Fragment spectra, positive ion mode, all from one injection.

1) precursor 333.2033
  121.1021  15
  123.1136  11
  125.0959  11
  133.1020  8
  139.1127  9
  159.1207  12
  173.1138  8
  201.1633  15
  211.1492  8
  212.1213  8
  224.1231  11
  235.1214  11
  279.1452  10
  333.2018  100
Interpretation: Tentative composition C18H30NaO4+. This scan alone may not settle the call. RT 314 s.

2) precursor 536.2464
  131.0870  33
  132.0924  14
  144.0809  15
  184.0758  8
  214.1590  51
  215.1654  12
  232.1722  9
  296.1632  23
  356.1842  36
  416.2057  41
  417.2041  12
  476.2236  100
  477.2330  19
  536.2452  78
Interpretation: Neutral losses: C6H12O6 to 356.1842. By mass alone: 144.0809 C10H10N+. RT 316 s.

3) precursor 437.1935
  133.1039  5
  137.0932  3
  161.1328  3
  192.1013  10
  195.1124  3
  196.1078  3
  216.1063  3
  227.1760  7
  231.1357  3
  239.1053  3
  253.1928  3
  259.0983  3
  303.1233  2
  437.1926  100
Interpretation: Tentative composition C24H30NaO6+. This scan alone may not settle the call. RT 324 s.

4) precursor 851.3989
  107.0840  9
  184.0688  7
  189.1721  9
  263.1645  7 C16H23O3+
  267.1985  9
  275.1951  7
  333.2043  8
  351.2120  7 C27H27+
  363.2111  7 C28H27+
  437.1926  100 C24H30NaO6+
  438.1981  22
  439.2004  11
  457.2556  8 C25H38NaO6+
  529.3214  7 C24H49O12+
Interpretation: Tentatively Eplerenone, COC(=O)C1CC2=CC(=O)CCC2(C)C23OC2CC2(C)C(CCC24CCC(=O)O4)C13 or a related isomer (C24H30O6, [2M+Na]+). Another ion of the same compound would help confirm this. RT 324 s.

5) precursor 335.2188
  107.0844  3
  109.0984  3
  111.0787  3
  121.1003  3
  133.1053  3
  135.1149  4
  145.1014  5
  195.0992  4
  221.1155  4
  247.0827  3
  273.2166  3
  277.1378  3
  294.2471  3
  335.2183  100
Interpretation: Tentative composition C18H32NaO4+. RT 326 s.

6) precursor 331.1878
  95.0865  14 C7H11+
  107.0876  6
  109.0649  8 C7H9O+
  131.0856  5 C10H11+
  133.1022  5 C10H13+
  139.1124  5 C9H15O+
  151.1113  5 C10H15O+
  153.1307  5
  171.1176  7 C13H15+
  179.1429  5 C12H19O+
  193.1215  4 C12H17O2+
  241.0794  4
  277.2168  5
  331.1873  100 precursor
Interpretation: Tentative composition C18H28NaO4+. RT 327 s.

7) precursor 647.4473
  279.2331  4
  300.2920  5
  318.3010  24
  319.3060  4
  333.1986  5
  335.2186  100 C18H32NaO4+
  336.2209  18
  337.2299  5
Interpretation: The ion is C36H64NaO8+. This scan alone may not settle the call. RT 331 s.

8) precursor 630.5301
  270.2809  3
  282.2790  26 C18H36NO+
  283.2778  5
  300.2893  24 C18H38NO2+
  301.2935  7
  318.3001  100 C18H40NO3+
  319.3035  21
  320.3050  3
  567.2664  5
  568.2601  5
  627.2811  25
  628.2845  26
Interpretation: Tentatively the lipid Cer 36:1;O6 (C36H71NO7, [M+H]+). RT 332 s.

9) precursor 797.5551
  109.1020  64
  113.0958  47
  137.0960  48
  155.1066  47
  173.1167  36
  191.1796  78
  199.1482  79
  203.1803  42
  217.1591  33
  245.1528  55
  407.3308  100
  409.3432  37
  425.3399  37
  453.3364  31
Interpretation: By mass alone: 109.1020 C8H13+. RT 339 s.

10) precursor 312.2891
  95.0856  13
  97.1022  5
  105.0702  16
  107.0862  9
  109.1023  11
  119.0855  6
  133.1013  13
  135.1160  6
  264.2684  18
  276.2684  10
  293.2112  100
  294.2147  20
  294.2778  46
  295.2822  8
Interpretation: The ion is C19H38NO2+. Much of the strong signal is not assigned to this ion. RT 340 s.

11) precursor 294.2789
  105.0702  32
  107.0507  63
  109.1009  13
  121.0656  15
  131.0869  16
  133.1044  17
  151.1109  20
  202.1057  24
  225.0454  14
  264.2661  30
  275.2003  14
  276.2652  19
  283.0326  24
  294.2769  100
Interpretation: Tentative composition C19H36NO+. RT 342 s.

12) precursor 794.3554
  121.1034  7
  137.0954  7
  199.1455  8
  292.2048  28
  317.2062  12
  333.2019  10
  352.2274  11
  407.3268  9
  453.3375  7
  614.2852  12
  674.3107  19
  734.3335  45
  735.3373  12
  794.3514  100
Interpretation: Neutral losses: C2H4O2 to 734.3335. RT 345 s.

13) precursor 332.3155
  109.1021  10 C8H13+
  110.1012  6
  177.1279  9
  252.2726  9
  266.2844  30 C18H36N+
  268.3074  13
  274.1150  6
  278.2864  16
  284.2924  32
  296.2957  100 C19H38NO+
  297.3013  13
  314.3041  39 C19H40NO2+
  315.3224  8
  332.3184  17 precursor
Interpretation: Likely formula C19H41NO3 ([M+H]+, ion C19H42NO3+). RT 348 s.

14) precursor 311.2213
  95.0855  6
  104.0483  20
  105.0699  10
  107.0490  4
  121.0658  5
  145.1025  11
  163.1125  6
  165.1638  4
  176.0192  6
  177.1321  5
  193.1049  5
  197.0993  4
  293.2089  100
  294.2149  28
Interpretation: Likely formula C18H30O4 ([M+H]+, ion C18H31O4+). RT 349 s.

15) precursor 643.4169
  215.1425  4 C15H19O+
  246.1583  7
  313.1795  6 C20H25O3+
  330.2018  16
  330.2985  5
  331.1914  22 C20H27O4+
  333.2033  100 C18H30NaO4+
  334.2081  20
  335.2150  22
  337.2296  7
  509.1793  8
  554.2227  11
  555.2189  6
  641.2170  7
Interpretation: Tentative composition C36H60NaO8+. RT 351 s.

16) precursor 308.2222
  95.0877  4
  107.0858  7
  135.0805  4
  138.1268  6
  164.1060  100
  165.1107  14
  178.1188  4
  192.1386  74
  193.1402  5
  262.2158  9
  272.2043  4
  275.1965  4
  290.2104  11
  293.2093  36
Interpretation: Tentative composition C18H30NO3+. This scan alone may not settle the call. RT 351 s.

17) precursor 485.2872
  109.1019  10 C8H13+
  110.1042  3
  123.1169  3
  133.1030  4
  137.1287  3
  159.1169  4
  187.1494  5
  190.0515  7
  203.1443  3
  203.1817  3
  239.2345  6
  257.2472  11 C16H33O2+
  313.2738  100 C19H37O3+
  314.2763  21
Interpretation: Probably LPG 16:0, C22H45O9P, as [M+H]+. RT 357 s.

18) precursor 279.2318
  95.0863  100 C7H11+
  107.0840  25
  109.1014  54 C8H13+
  119.0863  11 C9H11+
  121.1027  16
  123.1144  11
  131.0849  28 C10H11+
  133.0999  11
  135.1163  22 C10H15+
  137.1325  11 C10H17+
  145.1015  15 C11H13+
  147.1179  18
  173.1308  14
  224.1293  14
Interpretation: Tentatively the lipid FA 18:3 (C18H30O2, [M+H]+). RT 363 s.

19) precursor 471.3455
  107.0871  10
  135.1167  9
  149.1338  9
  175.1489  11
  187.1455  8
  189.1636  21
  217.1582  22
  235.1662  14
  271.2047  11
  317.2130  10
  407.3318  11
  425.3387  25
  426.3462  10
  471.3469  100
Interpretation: The ion is C30H47O4+. This scan alone may not settle the call. RT 369 s.

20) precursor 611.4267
  169.1064  4
  315.1564  15 C17H24NaO4+
  317.2072  100 C18H30NaO3+
  318.2102  22
  319.2147  3
  365.1346  8
  519.2322  3
  549.2510  4
  551.2255  4
  551.2507  5
  552.2239  3
  579.2605  3
  580.2669  3
  609.2695  24
Interpretation: Tentative composition C36H60NaO6+. RT 374 s.

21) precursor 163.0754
  105.0334  100 C7H5O+
  105.0743  8
  106.0393  11
  107.0573  5
  109.0783  3
  121.0635  4
  122.0700  4
  131.0468  6
  132.0526  7
  133.0648  3
  141.0677  4
  145.0644  12 C10H9O+
  146.0743  19
  161.0979  8
Interpretation: Likely formula C10H10O2 ([M+H]+, ion C10H11O2+). This scan alone may not settle the call. RT 375 s.
Structure candidates for C10H10O2 [M+H]+, most likely first: Benzoylacetone, CC(=O)CC(=O)c1ccccc1 0.44; [6-(2-methoxyethenyl)cyclohexa-2,4-dien-1-ylidene]methanone, COC=CC1C=CC=CC1=C=O 0.09; Allyl benzoate, C=CCOC(=O)c1ccccc1 0.06; other 0.41

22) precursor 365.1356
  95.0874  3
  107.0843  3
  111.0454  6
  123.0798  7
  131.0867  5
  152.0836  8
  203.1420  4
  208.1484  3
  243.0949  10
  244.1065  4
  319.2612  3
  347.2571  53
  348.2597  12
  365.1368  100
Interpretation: Tentative composition C20H22NaO5+. This scan alone may not settle the call. RT 376 s.

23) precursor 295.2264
  95.0495  56 C6H7O+
  95.0844  40
  105.0692  91 C8H9+
  107.0853  55 C8H11+
  109.1012  37 C8H13+
  121.1008  30 C9H13+
  129.0716  29
  131.0844  42
  133.0999  48
  143.0858  32 C11H11+
  147.1161  39 C11H15+
  151.1116  100 C10H15O+
  165.1268  70 C11H17O+
  277.2148  50 C18H29O2+
Interpretation: Tentatively the lipid FA 18:3;O (C18H30O3, [M+H]+). RT 377 s.

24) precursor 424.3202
  108.0807  21 C7H10N+
  175.1139  11
  226.1210  23
  227.1337  11
  238.1256  7
  266.1512  14
  280.1644  10
  281.1753  19
  282.1850  23 C19H24NO+
  380.2935  10 C26H38NO+
  406.3093  100 C28H40NO+
  407.3154  41
  408.3202  8
  424.3219  44 precursor
Interpretation: Tentative composition C28H42NO2+. This scan alone may not settle the call. RT 380 s.

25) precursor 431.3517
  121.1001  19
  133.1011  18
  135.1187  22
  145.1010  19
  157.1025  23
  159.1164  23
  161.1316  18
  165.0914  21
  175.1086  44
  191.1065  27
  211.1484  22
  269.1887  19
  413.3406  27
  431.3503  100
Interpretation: The ion is C28H47O3+. RT 382 s.

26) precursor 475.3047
  107.0848  13 C8H11+
  125.1304  15
  133.0988  15
  155.0857  12 C12H11+
  161.0968  36 C11H13O+
  175.1483  12 C13H19+
  177.1626  13
  179.1066  100 C11H15O2+
  187.1479  12 C14H19+
  189.0918  12 C12H13O2+
  191.1422  13 C13H19O+
  207.1746  13 C14H23O+
  215.1431  35 C15H19O+
  227.1440  13 C16H19O+
Interpretation: Likely formula C28H42O6 ([M+H]+, ion C28H43O6+). RT 383 s.
Structure candidates for C28H42O6 [M+H]+, most likely first: Ambruticin, CCC1OC(C(C)=CC(C)C=CC2C(C)C2C=CC2OC(CC(=O)O)CC(O)C2O)CC=C1C 0.47; other 0.53

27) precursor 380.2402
  109.0671  3
  109.0965  3
  111.1140  3
  170.1173  3 C9H16NO2+
  189.1627  4
  195.1211  5
  198.1130  3 C10H16NO3+
  205.0395  3
  222.1099  3 C10H17NNaO3+
  256.1021  3
  268.1154  33 C11H19NNaO5+
  288.1193  3
  324.1867  5
  380.2422  100 precursor
Interpretation: Tentative composition C19H35NNaO5+. This scan alone may not settle the call. RT 387 s.

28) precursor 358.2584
  100.0400  12 C4H6NO2+
  102.0552  100 C4H8NO2+
  104.0629  8
  121.0994  6
  126.0600  14
  154.0502  31 C7H8NO3+
  158.1185  98 C8H16NO2+
  159.1219  14
  172.0597  92 C7H10NO4+
  173.0639  11
  214.1774  20
  218.1410  22
  228.1226  27 C11H18NO4+
  229.1297  6
Interpretation: Tentative composition C19H36NO5+. This scan alone may not settle the call. RT 387 s.

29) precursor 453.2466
  119.0848  9 C9H11+
  133.0999  9
  135.1164  9 C10H15+
  139.0743  14
  157.0861  100 C8H13O3+
  187.1475  7 C14H19+
  189.1647  11 C14H21+
  199.0970  35 C10H15O4+
  203.1405  7 C12H20NaO+
  203.1790  7 C15H23+
  213.1651  7
  238.1419  8
  412.3231  10
  453.2497  14 precursor
Interpretation: Likely formula C22H38O8 ([M+Na]+, ion C22H38NaO8+). This scan alone may not settle the call. RT 388 s.

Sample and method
Organism: Atta texana
MS platform: maXis
Sample: setting: fungus garden layer A; material: fungus garden; extract: dichloromethane-methanol (2:1); method: C18 reversed phase LC, maXis Q-TOF, ESI positive
Title: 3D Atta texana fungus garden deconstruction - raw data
